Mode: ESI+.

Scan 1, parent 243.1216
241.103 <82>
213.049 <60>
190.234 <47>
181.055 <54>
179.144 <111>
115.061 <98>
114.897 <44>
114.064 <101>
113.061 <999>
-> Tentative composition C12H19O5+. Another ion of the same compound would help confirm this. Confidence 0.84. RT = 4.5 min.
Peak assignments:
- m/z 113.061 C6H9O2+ loss of C6H10O3

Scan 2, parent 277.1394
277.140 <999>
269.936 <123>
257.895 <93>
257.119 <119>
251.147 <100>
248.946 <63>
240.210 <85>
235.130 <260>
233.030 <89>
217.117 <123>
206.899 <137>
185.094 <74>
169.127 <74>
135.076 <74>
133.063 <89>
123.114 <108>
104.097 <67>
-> Composition C14H22NaO4+; not identified further. Another ion of the same compound would help confirm this. RT = 4.9 min

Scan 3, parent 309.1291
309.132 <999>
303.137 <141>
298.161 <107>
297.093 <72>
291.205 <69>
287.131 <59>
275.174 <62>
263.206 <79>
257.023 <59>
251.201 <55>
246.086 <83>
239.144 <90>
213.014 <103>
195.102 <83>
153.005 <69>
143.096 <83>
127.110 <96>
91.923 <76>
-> Tentative composition C14H22NaO6+. Another ion of the same compound would help confirm this. RT = 5.2 min

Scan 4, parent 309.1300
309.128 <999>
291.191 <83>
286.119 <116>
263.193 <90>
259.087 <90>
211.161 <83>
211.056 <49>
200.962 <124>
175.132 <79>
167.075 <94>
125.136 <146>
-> Tentative composition C14H22NaO6+. Another ion of the same compound would help confirm this. RT = 5.2 min

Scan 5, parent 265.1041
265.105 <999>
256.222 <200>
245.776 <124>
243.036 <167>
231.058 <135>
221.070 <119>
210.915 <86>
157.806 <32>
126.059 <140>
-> Tentative composition C12H18NaO5+. Another ion of the same compound would help confirm this. RT = 4.6 min

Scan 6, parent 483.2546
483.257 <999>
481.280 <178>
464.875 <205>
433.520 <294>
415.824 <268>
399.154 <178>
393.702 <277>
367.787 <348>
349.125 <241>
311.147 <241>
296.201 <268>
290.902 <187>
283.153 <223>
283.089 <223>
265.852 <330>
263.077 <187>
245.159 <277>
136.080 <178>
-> Tentative composition C23H40NaO9+. Another ion of the same compound would help confirm this. Some main peaks are unassigned, so the spectrum may be mixed. RT = 5.2 min

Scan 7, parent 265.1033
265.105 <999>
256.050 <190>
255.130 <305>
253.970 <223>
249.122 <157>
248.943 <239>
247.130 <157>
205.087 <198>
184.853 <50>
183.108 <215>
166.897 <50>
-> Tentative composition C12H18NaO5+. Another ion of the same compound would help confirm this. RT = 4.7 min

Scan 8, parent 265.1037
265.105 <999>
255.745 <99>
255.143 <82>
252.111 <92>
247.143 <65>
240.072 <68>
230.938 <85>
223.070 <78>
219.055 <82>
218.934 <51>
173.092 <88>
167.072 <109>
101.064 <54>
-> Tentative composition C12H18NaO5+. Another ion of the same compound would help confirm this. RT = 4.7 min

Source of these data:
Mass spectrometer: maXis
Study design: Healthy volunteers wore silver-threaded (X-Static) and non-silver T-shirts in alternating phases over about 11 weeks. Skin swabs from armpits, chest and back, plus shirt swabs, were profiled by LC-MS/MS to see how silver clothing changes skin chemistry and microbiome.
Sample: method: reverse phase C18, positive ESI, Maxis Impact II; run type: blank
Title: Lululemon clothes study
